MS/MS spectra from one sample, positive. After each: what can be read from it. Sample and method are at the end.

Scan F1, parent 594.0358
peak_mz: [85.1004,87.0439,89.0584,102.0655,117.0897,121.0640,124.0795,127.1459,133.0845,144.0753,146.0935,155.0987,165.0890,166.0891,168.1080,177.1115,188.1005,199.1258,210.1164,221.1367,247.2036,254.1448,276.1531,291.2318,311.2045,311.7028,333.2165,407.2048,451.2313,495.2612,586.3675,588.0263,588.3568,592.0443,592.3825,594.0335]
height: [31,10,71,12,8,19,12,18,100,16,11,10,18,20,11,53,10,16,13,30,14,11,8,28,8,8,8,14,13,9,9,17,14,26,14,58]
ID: Fragments with one fitting formula: 102.0655 C3H8N3O+, 87.0439 C4H7O2+, 85.1004 C6H13+. Formula: undetermined. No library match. Retention 6.1 min.

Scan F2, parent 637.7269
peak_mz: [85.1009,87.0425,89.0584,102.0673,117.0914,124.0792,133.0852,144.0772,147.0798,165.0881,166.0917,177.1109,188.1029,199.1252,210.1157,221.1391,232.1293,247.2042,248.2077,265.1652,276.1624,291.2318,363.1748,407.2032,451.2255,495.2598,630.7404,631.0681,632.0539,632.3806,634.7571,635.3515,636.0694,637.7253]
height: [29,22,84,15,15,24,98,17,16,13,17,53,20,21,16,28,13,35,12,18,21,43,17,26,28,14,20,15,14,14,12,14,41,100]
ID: Fragments with one fitting formula: 117.0914 C6H13O2+, 85.1009 C6H13+. Formula: undetermined. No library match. Retention 6.1 min.

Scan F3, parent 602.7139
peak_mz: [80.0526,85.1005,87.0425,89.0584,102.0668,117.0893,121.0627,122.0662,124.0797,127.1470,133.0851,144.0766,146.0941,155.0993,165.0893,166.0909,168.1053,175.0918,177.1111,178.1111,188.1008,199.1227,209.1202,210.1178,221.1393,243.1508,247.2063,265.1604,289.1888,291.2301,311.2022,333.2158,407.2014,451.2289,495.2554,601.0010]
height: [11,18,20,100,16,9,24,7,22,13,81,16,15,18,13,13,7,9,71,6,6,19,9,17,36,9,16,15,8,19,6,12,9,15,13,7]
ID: Fragments with one fitting formula: 127.1470 C9H19+, 85.1005 C6H13+. Formula: undetermined. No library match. Retention 6.1 min.

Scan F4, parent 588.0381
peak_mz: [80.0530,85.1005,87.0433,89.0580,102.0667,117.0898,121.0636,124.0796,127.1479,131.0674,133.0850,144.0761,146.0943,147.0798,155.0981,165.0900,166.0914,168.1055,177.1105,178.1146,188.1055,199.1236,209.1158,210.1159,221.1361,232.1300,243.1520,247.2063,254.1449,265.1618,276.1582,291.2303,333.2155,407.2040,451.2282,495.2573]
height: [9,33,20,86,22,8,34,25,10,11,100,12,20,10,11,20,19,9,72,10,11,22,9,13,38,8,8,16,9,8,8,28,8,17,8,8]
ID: Fragments with one fitting formula: 144.0761 C5H10N3O2+, 127.1479 C9H19+, 87.0433 C4H7O2+, 85.1005 C6H13+. Formula: undetermined. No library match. Retention 6.2 min.

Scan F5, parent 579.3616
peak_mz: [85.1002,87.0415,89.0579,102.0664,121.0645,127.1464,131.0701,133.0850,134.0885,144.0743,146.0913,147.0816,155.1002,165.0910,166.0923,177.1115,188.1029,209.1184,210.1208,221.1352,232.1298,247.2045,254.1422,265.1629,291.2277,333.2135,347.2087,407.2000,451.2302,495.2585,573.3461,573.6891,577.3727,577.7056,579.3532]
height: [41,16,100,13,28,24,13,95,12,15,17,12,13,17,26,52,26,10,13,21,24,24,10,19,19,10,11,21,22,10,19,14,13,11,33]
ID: Fragments with one fitting formula: 146.0913 C5H12N3O2+, 85.1002 C6H13+. Formula: undetermined. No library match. Retention 6.2 min.

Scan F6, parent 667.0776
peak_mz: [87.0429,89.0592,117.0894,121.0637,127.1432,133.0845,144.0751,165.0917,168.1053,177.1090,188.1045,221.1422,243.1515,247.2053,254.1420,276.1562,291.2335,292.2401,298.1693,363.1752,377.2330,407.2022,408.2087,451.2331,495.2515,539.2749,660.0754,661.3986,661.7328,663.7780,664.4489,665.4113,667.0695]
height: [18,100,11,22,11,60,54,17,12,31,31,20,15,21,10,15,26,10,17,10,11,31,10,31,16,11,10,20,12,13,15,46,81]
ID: Fragments with one fitting formula: 165.0917 C10H13O2+, 89.0592 C4H9O2+, 87.0429 C4H7O2+. Formula: undetermined. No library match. Retention 6.1 min.

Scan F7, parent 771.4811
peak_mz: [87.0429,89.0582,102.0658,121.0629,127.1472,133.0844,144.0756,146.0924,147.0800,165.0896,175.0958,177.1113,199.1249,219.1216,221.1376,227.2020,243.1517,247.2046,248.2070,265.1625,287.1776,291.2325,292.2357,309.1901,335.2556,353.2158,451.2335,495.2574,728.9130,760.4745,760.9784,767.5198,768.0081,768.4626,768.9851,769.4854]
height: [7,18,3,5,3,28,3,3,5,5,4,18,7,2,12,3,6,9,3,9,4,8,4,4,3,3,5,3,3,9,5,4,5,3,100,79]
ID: Best ion formula, uncertain: C39H72NaO13+. This scan alone may not settle the call. Retention 6.2 min.

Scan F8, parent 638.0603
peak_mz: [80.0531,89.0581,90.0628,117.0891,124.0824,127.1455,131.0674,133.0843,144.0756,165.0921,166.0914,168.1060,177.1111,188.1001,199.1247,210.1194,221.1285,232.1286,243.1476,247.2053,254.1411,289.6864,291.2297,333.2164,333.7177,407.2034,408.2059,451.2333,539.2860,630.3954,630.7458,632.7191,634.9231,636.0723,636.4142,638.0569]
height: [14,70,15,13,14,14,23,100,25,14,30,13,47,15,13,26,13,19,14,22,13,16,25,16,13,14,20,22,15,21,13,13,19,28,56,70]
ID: Fragments with one fitting formula: 144.0756 C5H10N3O2+. Formula: undetermined. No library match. Retention 6.1 min.

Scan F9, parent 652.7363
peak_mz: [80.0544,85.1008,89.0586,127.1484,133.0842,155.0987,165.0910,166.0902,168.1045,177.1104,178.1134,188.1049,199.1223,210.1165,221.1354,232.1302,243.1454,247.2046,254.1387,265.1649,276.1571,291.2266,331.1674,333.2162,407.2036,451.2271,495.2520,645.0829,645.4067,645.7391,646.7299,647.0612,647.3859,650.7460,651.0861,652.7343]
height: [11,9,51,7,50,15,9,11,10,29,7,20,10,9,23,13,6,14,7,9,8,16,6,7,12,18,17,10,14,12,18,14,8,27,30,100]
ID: Fragments with one fitting formula: 127.1484 C9H19+, 89.0586 C4H9O2+, 85.1008 C6H13+. Formula: undetermined. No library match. Retention 6.1 min.

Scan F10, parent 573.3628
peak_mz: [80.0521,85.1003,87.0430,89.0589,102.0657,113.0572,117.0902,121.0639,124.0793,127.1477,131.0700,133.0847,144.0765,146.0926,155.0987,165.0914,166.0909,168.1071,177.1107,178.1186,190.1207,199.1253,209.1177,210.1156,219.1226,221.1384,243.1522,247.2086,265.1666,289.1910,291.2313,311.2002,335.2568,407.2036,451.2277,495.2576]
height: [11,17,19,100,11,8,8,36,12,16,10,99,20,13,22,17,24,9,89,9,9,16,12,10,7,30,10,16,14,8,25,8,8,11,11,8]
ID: Likely formula C30H52O10 ([M+H]+, ion C30H53O10+). Retention 6.2 min.
Annotated peaks: 85.1003 C6H13+; 87.0430 C4H7O2+; 89.0589 C4H9O2+; 117.0902 C6H13O2+; 121.0639 C8H9O+; 127.1477 C9H19+; 131.0700 C6H11O3+; 133.0847 C6H13O3+; 165.0914 C10H13O2+; 177.1107 C8H17O4+; 209.1177 C12H17O3+; 219.1226 C10H19O5+; 221.1384 C10H21O5+; 291.2313 C19H31O2+; 311.2002 C21H27O2+; 335.2568 C21H35O3+

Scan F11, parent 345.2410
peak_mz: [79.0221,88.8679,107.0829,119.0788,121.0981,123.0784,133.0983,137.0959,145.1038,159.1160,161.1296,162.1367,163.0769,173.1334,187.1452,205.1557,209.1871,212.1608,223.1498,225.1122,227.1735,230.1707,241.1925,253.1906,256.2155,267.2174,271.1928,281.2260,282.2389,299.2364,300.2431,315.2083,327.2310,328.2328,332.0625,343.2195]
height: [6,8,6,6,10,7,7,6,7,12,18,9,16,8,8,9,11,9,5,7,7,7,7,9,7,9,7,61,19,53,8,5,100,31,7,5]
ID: Best ion formula, uncertain: C22H33O3+. This scan alone may not settle the call. Retention 6.1 min.
Annotated peaks: 137.0959 C9H13O+; 159.1160 C12H15+; 281.2260 C21H29+ loss of CH2O2 + H2O; 299.2364 C21H31O+ loss of CH2O2; 327.2310 C22H31O2+ loss of H2O

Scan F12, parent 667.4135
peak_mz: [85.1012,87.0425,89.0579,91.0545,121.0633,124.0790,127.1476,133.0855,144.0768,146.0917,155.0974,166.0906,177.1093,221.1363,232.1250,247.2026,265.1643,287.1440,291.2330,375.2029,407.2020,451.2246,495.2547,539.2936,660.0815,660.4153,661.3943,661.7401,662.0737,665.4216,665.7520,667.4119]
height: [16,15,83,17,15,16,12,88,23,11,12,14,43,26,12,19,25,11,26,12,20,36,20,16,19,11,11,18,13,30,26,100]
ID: Fragments with one fitting formula: 146.0917 C5H12N3O2+, 127.1476 C9H19+, 91.0545 C7H7+, 85.1012 C6H13+. Formula: undetermined. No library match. Retention 6.1 min.

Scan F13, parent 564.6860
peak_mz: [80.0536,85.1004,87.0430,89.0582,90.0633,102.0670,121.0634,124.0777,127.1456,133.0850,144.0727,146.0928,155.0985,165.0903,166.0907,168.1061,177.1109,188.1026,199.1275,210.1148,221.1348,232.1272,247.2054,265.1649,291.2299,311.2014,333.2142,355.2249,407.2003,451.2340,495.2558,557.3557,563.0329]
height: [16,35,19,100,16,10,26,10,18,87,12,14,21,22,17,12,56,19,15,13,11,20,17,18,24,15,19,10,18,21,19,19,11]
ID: Fragments with one fitting formula: 87.0430 C4H7O2+, 85.1004 C6H13+. Formula: undetermined. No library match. Retention 6.2 min.

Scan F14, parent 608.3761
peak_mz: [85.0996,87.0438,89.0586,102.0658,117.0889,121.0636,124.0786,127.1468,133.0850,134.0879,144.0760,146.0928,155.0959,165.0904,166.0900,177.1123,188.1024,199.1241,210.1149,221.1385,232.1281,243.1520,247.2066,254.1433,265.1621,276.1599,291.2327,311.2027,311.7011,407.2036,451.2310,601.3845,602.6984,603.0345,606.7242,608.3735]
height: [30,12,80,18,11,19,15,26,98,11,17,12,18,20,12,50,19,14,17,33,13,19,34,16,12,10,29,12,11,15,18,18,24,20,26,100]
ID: Fragments with one fitting formula: 144.0760 C5H10N3O2+, 127.1468 C9H19+, 89.0586 C4H9O2+, 87.0438 C4H7O2+. Formula: undetermined. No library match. Retention 6.1 min.

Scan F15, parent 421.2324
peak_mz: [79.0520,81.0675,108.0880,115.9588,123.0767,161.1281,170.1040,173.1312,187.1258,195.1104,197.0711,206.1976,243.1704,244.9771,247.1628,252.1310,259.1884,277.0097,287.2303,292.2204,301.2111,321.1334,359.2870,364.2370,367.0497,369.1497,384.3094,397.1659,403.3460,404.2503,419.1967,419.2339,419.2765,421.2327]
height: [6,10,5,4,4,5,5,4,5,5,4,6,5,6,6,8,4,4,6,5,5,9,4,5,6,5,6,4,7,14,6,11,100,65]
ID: Ion formula C18H39NaO7P+; adduct and structure open. This scan alone may not settle the call. Some main peaks are unassigned, so the spectrum may be mixed. Retention 6.1 min.

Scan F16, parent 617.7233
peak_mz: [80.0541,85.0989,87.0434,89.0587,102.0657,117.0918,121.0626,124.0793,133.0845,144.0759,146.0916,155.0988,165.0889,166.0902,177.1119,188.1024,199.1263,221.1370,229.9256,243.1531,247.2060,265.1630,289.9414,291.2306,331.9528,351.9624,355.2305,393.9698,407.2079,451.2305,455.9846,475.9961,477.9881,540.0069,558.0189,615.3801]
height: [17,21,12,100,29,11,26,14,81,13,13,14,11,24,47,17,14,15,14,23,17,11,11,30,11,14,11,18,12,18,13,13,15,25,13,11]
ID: Fragments with one fitting formula: 146.0916 C5H12N3O2+, 144.0759 C5H10N3O2+, 117.0918 C6H13O2+, 102.0657 C3H8N3O+, 89.0587 C4H9O2+, 87.0434 C4H7O2+. Formula: undetermined. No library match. Retention 6.1 min.

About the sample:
Species: Homo sapiens
Acquired on: maXis
Study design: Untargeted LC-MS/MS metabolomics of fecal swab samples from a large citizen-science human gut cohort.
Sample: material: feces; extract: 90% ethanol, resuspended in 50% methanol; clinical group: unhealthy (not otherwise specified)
Study: AmericanGut3K dataset
